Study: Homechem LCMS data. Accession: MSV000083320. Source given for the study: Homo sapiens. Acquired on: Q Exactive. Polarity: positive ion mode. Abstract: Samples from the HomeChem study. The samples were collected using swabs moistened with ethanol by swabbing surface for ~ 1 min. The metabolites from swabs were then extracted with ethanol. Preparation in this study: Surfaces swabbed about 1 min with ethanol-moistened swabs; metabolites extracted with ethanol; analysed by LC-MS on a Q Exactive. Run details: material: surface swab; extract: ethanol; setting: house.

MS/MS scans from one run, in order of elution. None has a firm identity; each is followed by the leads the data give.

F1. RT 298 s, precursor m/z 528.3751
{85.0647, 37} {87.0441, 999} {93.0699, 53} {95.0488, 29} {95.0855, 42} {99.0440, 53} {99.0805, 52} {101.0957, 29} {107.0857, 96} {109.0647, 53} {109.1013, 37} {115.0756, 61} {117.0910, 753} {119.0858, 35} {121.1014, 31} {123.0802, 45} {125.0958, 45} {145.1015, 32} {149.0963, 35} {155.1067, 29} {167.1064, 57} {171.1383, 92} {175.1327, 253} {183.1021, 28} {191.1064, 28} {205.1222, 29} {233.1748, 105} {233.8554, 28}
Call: Fragments with one fitting formula: 171.1383 C10H19O2+, 117.0910 C6H13O2+, 115.0756 C6H11O2+, 109.0647 C7H9O+, 107.0857 C8H11+, 99.0805 C6H11O+, 99.0440 C5H7O2+, 93.0699 C7H9+, 87.0441 C4H7O2+. Formula candidates: C25H54NO10+, score 0.42. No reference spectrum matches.

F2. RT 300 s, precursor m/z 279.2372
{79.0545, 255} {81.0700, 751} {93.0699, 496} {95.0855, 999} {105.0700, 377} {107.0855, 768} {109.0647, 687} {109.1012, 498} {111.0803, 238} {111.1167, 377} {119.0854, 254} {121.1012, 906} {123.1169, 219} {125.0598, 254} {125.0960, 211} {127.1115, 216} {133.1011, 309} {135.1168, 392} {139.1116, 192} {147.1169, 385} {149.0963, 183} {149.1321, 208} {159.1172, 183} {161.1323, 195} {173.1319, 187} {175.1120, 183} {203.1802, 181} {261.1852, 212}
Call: Fragments with one fitting formula: 79.0545 C6H7+. No formula scored well. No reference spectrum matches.

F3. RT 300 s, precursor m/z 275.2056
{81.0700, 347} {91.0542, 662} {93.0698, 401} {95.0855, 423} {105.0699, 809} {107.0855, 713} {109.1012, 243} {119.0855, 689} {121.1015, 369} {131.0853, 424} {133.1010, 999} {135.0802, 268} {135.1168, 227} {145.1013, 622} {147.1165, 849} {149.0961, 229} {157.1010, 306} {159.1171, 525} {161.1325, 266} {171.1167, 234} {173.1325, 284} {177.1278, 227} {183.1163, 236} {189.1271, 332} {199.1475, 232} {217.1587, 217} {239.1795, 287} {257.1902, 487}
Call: No formula scored well. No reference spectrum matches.

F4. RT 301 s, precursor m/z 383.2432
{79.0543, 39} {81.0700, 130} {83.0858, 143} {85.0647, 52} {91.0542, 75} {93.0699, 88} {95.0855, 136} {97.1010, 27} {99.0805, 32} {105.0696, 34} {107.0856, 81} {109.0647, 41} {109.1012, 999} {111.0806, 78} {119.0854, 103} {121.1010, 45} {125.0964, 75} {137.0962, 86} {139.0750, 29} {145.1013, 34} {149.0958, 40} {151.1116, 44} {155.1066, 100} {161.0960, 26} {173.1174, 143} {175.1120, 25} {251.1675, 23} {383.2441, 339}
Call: Tentative composition C21H35O6+.
Fragment ions: m/z 383.2441 precursor; m/z 173.1174 C9H17O3+; m/z 155.1066 C9H15O2+; m/z 151.1116 C10H15O+; m/z 149.0958 C10H13O+; m/z 137.0962 C9H13O+; m/z 125.0964 C8H13O+; m/z 121.1010 C9H13+; m/z 119.0854 C9H11+; m/z 111.0806 C7H11O+; m/z 109.1012 C8H13+; m/z 109.0647 C7H9O+; m/z 107.0856 C8H11+; m/z 95.0855 C7H11+; m/z 93.0699 C7H9+; m/z 91.0542 C7H7+; m/z 85.0647 C5H9O+; m/z 83.0858 C6H11+; m/z 81.0700 C6H9+

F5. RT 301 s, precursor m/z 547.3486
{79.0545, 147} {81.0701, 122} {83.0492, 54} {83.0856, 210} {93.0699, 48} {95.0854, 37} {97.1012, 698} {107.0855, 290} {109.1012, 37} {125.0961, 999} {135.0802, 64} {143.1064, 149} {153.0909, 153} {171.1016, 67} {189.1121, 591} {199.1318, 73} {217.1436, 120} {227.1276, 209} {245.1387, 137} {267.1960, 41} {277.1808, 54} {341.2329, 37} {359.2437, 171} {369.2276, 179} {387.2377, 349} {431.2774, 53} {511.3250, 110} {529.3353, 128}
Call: Ion C28H51O10+, likely [M+H]+ of C28H50O10; structure open.
Fragment ions: m/z 529.3353 C28H49O9+; m/z 511.3250 C28H47O8+; m/z 387.2377 C20H35O7+; m/z 369.2276 C20H33O6+; m/z 359.2437 C19H35O6+; m/z 277.1808 C17H25O3+; m/z 267.1960 C16H27O3+; m/z 245.1387 C12H21O5+; m/z 227.1276 C12H19O4+; m/z 217.1436 C11H21O4+; m/z 189.1121 C9H17O4+; m/z 171.1016 C9H15O3+; m/z 153.0909 C9H13O2+; m/z 143.1064 C8H15O2+; m/z 135.0802 C9H11O+; m/z 125.0961 C8H13O+; m/z 107.0855 C8H11+; m/z 97.1012 C7H13+; m/z 93.0699 C7H9+; m/z 83.0856 C6H11+; m/z 83.0492 C5H7O+; m/z 81.0701 C6H9+; m/z 79.0545 C6H7+

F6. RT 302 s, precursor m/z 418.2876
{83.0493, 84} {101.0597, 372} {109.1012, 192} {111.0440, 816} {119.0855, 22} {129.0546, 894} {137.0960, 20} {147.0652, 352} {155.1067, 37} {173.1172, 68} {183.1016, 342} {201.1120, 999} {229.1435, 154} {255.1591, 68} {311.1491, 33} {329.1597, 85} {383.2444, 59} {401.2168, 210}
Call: Fragments with one fitting formula: 173.1172 C9H17O3+, 147.0652 C6H11O4+, 129.0546 C6H9O3+, 111.0440 C6H7O2+, 109.1012 C8H13+, 101.0597 C5H9O2+, 83.0493 C5H7O+. No formula scored well. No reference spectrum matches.

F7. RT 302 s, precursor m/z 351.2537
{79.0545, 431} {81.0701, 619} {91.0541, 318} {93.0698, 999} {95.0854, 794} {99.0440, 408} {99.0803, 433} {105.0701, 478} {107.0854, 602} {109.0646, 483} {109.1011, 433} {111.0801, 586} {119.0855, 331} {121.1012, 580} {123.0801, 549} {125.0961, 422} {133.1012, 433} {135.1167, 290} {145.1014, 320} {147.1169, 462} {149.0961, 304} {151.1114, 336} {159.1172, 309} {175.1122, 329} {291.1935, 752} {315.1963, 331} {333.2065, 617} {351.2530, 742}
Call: Tentative composition C21H35O4+.
Fragment ions: m/z 351.2530 precursor; m/z 175.1122 C12H15O+; m/z 159.1172 C12H15+; m/z 151.1114 C10H15O+; m/z 149.0961 C10H13O+; m/z 147.1169 C11H15+; m/z 145.1014 C11H13+; m/z 135.1167 C10H15+; m/z 133.1012 C10H13+; m/z 125.0961 C8H13O+; m/z 123.0801 C8H11O+; m/z 121.1012 C9H13+; m/z 119.0855 C9H11+; m/z 111.0801 C7H11O+; m/z 109.1011 C8H13+; m/z 109.0646 C7H9O+; m/z 107.0854 C8H11+; m/z 105.0701 C8H9+; m/z 99.0803 C6H11O+; m/z 99.0440 C5H7O2+; m/z 95.0854 C7H11+; m/z 93.0698 C7H9+; m/z 91.0541 C7H7+; m/z 81.0701 C6H9+; m/z 79.0545 C6H7+

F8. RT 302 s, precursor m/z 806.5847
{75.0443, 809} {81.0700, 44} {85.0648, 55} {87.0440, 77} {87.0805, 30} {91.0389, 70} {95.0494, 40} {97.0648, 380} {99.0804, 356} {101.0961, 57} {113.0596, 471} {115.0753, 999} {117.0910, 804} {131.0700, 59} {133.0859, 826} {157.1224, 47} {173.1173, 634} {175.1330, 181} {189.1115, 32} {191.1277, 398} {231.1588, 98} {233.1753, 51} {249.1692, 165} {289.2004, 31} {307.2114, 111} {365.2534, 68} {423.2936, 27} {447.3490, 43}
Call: Ion C39H84NO15+, likely [M+NH4]+ of C39H80O15; structure open.
Fragment ions: m/z 365.2534 C18H37O7+; m/z 307.2114 C15H31O6+; m/z 249.1692 C12H25O5+; m/z 233.1753 C12H25O4+; m/z 231.1588 C12H23O4+; m/z 191.1277 C9H19O4+; m/z 175.1330 C9H19O3+; m/z 173.1173 C9H17O3+; m/z 157.1224 C9H17O2+; m/z 133.0859 C6H13O3+; m/z 131.0700 C6H11O3+; m/z 117.0910 C6H13O2+; m/z 115.0753 C6H11O2+; m/z 113.0596 C6H9O2+; m/z 101.0961 C6H13O+; m/z 99.0804 C6H11O+; m/z 97.0648 C6H9O+; m/z 95.0494 C6H7O+; m/z 91.0389 C3H7O3+; m/z 87.0440 C4H7O2+; m/z 85.0648 C5H9O+; m/z 81.0700 C6H9+; m/z 75.0443 C3H7O2+

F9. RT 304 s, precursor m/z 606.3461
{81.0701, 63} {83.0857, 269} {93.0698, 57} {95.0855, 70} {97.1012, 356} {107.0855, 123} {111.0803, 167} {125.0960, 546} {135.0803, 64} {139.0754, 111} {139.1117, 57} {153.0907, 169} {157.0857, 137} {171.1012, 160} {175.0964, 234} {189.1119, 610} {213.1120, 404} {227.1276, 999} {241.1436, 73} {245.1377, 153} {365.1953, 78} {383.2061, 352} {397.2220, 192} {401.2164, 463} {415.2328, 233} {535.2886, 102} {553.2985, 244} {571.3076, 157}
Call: Tentative composition C29H52NO12+.
Fragment ions: m/z 553.2985 C29H45O10+; m/z 535.2886 C29H43O9+; m/z 415.2328 C21H35O8+; m/z 401.2164 C20H33O8+; m/z 397.2220 C21H33O7+; m/z 383.2061 C20H31O7+; m/z 245.1377 C12H21O5+; m/z 241.1436 C13H21O4+; m/z 227.1276 C12H19O4+; m/z 213.1120 C11H17O4+; m/z 189.1119 C9H17O4+; m/z 175.0964 C8H15O4+; m/z 171.1012 C9H15O3+; m/z 157.0857 C8H13O3+; m/z 153.0907 C9H13O2+; m/z 139.1117 C9H15O+; m/z 139.0754 C8H11O2+; m/z 135.0803 C9H11O+; m/z 125.0960 C8H13O+; m/z 111.0803 C7H11O+; m/z 107.0855 C8H11+; m/z 97.1012 C7H13+; m/z 95.0855 C7H11+; m/z 93.0698 C7H9+; m/z 83.0857 C6H11+; m/z 81.0701 C6H9+

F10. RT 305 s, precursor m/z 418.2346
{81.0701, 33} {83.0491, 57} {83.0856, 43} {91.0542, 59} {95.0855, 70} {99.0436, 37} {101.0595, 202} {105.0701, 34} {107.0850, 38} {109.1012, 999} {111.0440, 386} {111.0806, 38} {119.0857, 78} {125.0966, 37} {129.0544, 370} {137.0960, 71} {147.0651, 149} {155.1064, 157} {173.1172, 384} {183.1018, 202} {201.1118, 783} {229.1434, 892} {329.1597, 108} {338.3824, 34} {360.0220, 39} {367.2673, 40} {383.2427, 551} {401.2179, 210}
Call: Fragments with one fitting formula: 173.1172 C9H17O3+, 155.1064 C9H15O2+, 137.0960 C9H13O+, 129.0544 C6H9O3+, 119.0857 C9H11+, 111.0440 C6H7O2+, 109.1012 C8H13+, 101.0595 C5H9O2+, 95.0855 C7H11+, 91.0542 C7H7+, 83.0491 C5H7O+. Formula candidates: C20H37NO6P+, score 0.27. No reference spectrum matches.

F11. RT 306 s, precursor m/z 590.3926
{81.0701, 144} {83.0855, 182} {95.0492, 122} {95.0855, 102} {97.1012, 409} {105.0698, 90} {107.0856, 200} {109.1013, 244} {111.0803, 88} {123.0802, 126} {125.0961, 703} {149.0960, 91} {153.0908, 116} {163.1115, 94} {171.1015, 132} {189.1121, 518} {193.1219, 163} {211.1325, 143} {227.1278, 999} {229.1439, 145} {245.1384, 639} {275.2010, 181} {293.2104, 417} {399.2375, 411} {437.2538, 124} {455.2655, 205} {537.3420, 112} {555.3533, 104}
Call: Fragments with one fitting formula: 171.1015 C9H15O3+, 163.1115 C11H15O+, 149.0960 C10H13O+, 125.0961 C8H13O+, 123.0802 C8H11O+, 111.0803 C7H11O+, 109.1013 C8H13+, 107.0856 C8H11+, 105.0698 C8H9+, 97.1012 C7H13+, 95.0855 C7H11+, 95.0492 C6H7O+, 83.0855 C6H11+, 81.0701 C6H9+. No formula scored well. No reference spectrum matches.

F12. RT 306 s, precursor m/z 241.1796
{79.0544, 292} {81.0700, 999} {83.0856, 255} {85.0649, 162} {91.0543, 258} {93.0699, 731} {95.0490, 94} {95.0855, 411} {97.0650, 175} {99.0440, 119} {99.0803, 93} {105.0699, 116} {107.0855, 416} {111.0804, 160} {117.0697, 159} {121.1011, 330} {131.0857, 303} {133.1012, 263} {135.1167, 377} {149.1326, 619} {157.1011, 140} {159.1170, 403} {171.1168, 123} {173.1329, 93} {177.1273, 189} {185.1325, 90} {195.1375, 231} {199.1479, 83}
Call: Tentatively the lipid FA 12:2;O ethyl ester (C14H24O3, [M+H]+).
Fragment ions: m/z 195.1375 C12H19O2+; m/z 177.1273 C12H17O+; m/z 173.1329 C13H17+; m/z 171.1168 C13H15+; m/z 159.1170 C12H15+; m/z 157.1011 C12H13+; m/z 149.1326 C11H17+; m/z 135.1167 C10H15+; m/z 131.0857 C10H11+; m/z 121.1011 C9H13+; m/z 117.0697 C9H9+; m/z 111.0804 C7H11O+; m/z 107.0855 C8H11+; m/z 105.0699 C8H9+; m/z 99.0803 C6H11O+; m/z 99.0440 C5H7O2+; m/z 97.0650 C6H9O+; m/z 95.0855 C7H11+; m/z 95.0490 C6H7O+; m/z 93.0699 C7H9+; m/z 91.0543 C7H7+; m/z 85.0649 C5H9O+; m/z 83.0856 C6H11+; m/z 81.0700 C6H9+; m/z 79.0544 C6H7+

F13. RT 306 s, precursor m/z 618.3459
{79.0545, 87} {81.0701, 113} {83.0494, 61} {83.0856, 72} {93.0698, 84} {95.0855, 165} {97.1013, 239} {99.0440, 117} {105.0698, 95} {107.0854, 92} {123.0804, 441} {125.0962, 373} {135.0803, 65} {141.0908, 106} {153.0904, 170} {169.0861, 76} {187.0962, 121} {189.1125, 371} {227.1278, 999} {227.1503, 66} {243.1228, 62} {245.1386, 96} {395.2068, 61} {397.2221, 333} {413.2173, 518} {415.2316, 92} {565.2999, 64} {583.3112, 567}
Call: Fragments with one fitting formula: 141.0908 C8H13O2+, 135.0803 C9H11O+, 125.0962 C8H13O+, 123.0804 C8H11O+, 107.0854 C8H11+, 105.0698 C8H9+, 99.0440 C5H7O2+, 97.1013 C7H13+, 95.0855 C7H11+, 93.0698 C7H9+, 83.0856 C6H11+, 83.0494 C5H7O+, 81.0701 C6H9+, 79.0545 C6H7+. Formula candidates: C30H52NO12+, score 0.16. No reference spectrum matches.

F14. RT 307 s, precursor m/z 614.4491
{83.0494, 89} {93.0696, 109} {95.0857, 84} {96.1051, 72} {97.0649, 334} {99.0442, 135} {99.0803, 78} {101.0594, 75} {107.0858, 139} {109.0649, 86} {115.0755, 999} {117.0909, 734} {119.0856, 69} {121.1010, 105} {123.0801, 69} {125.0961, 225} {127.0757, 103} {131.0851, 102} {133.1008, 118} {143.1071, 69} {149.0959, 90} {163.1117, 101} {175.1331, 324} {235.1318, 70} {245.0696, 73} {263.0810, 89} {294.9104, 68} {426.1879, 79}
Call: Ion C30H64NO11+, likely [M+NH4]+ of C30H60O11; structure open. Class: Organooxygen compounds. A better scan would help confirm this.
Candidates for C30H60O11 [M+NH4]+, with the chance of each: CC(O)COC(C)COC(C)COC(C)COC(C)COC(C)COC(C)COC(C)COC(C)COCC1CO1 (in silico), p=11%; not listed, p=89%
Fragment ions: m/z 175.1331 C9H19O3+; m/z 163.1117 C11H15O+; m/z 149.0959 C10H13O+; m/z 143.1071 C8H15O2+; m/z 133.1008 C10H13+; m/z 131.0851 C10H11+; m/z 127.0757 C7H11O2+; m/z 125.0961 C8H13O+; m/z 123.0801 C8H11O+; m/z 121.1010 C9H13+; m/z 119.0856 C9H11+; m/z 117.0909 C6H13O2+; m/z 115.0755 C6H11O2+; m/z 109.0649 C7H9O+; m/z 107.0858 C8H11+; m/z 101.0594 C5H9O2+; m/z 99.0803 C6H11O+; m/z 99.0442 C5H7O2+; m/z 97.0649 C6H9O+; m/z 95.0857 C7H11+; m/z 93.0696 C7H9+; m/z 83.0494 C5H7O+

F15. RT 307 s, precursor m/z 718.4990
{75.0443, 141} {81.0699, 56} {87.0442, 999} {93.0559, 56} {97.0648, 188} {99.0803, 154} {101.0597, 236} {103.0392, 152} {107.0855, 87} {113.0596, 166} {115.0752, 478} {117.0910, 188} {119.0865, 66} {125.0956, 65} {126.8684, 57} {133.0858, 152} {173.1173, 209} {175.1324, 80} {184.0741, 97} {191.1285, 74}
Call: Fragments with one fitting formula: 173.1173 C9H17O3+, 133.0858 C6H13O3+, 117.0910 C6H13O2+, 115.0752 C6H11O2+, 113.0596 C6H9O2+, 107.0855 C8H11+, 103.0392 C4H7O3+, 101.0597 C5H9O2+, 99.0803 C6H11O+, 97.0648 C6H9O+, 87.0442 C4H7O2+, 81.0699 C6H9+, 75.0443 C3H7O2+. Formula candidates: C38H73NO9P+, score 0.30; C40H68N3O8+, score 0.09. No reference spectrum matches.

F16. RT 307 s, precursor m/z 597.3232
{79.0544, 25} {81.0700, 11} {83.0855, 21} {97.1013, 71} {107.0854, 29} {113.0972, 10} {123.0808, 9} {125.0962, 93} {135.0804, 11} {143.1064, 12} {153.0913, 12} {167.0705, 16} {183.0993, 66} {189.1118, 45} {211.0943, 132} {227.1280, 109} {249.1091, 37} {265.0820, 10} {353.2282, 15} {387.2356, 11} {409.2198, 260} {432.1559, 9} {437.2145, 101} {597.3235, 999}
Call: Tentative composition C29H50NaO11+.
Fragment ions: m/z 597.3235 precursor; m/z 437.2145 C21H34NaO8+; m/z 409.2198 C20H34NaO7+; m/z 387.2356 C18H36NaO7+; m/z 249.1091 C12H18NaO4+; m/z 227.1280 C12H19O4+; m/z 211.0943 C9H16NaO4+; m/z 189.1118 C9H17O4+; m/z 183.0993 C8H16NaO3+; m/z 167.0705 C9H11O3+; m/z 153.0913 C9H13O2+; m/z 143.1064 C8H15O2+; m/z 135.0804 C9H11O+; m/z 125.0962 C8H13O+; m/z 107.0854 C8H11+; m/z 97.1013 C7H13+; m/z 83.0855 C6H11+; m/z 81.0700 C6H9+; m/z 79.0544 C6H7+

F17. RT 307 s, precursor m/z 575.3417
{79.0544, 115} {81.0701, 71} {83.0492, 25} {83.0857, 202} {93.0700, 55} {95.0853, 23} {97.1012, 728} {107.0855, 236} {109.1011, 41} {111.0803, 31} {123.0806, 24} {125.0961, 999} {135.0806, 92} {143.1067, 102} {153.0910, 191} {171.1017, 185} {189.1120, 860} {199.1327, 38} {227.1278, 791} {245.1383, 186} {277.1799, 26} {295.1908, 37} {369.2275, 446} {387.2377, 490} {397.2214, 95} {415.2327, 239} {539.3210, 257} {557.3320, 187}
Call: Tentative composition C29H51O11+.
Fragment ions: m/z 557.3320 C29H49O10+; m/z 539.3210 C29H47O9+; m/z 415.2327 C21H35O8+; m/z 397.2214 C21H33O7+; m/z 387.2377 C20H35O7+; m/z 369.2275 C20H33O6+; m/z 245.1383 C12H21O5+; m/z 227.1278 C12H19O4+; m/z 189.1120 C9H17O4+; m/z 171.1017 C9H15O3+; m/z 153.0910 C9H13O2+; m/z 143.1067 C8H15O2+; m/z 135.0806 C9H11O+; m/z 125.0961 C8H13O+; m/z 109.1011 C8H13+; m/z 107.0855 C8H11+; m/z 97.1012 C7H13+; m/z 93.0700 C7H9+; m/z 83.0857 C6H11+; m/z 81.0701 C6H9+; m/z 79.0544 C6H7+

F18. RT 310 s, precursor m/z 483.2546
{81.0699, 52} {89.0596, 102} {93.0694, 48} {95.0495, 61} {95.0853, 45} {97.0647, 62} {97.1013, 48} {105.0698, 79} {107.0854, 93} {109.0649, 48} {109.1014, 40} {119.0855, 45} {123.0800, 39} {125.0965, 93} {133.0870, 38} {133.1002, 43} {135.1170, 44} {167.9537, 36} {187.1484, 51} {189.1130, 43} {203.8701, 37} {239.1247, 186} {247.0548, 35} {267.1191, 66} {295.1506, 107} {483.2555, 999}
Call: Tentative composition C23H40NaO9+. This ion alone may not settle the call.
Fragment ions: m/z 483.2555 precursor; m/z 295.1506 C14H24NaO5+; m/z 239.1247 C11H20NaO4+; m/z 189.1130 C9H17O4+; m/z 187.1484 C14H19+; m/z 135.1170 C10H15+; m/z 133.1002 C10H13+; m/z 125.0965 C8H13O+; m/z 123.0800 C8H11O+; m/z 119.0855 C9H11+; m/z 109.1014 C8H13+; m/z 109.0649 C7H9O+; m/z 107.0854 C8H11+; m/z 105.0698 C8H9+; m/z 97.1013 C7H13+; m/z 97.0647 C6H9O+; m/z 95.0853 C7H11+; m/z 95.0495 C6H7O+; m/z 93.0694 C7H9+; m/z 89.0596 C4H9O2+; m/z 81.0699 C6H9+

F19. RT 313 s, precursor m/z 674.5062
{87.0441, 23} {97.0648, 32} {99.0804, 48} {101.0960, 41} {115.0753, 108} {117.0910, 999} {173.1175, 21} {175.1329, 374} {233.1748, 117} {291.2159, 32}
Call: [M+NH4]+ of C33H68O12, probably PPG (11), CC(O)COC(C)COC(C)COC(C)COC(C)COC(C)COC(C)COC(C)COC(C)COC(C)COC(C)CO. Class: Organooxygen compounds.
Candidates for C33H68O12 [M+NH4]+, with the chance of each: PPG (11), CC(O)COC(C)COC(C)COC(C)COC(C)COC(C)COC(C)COC(C)COC(C)COC(C)COC(C)CO, p=71%; not listed, p=29%
Fragment ions: m/z 233.1748 C12H25O4+; m/z 175.1329 C9H19O3+; m/z 117.0910 C6H13O2+; m/z 115.0753 C6H11O2+; m/z 101.0960 C6H13O+; m/z 99.0804 C6H11O+
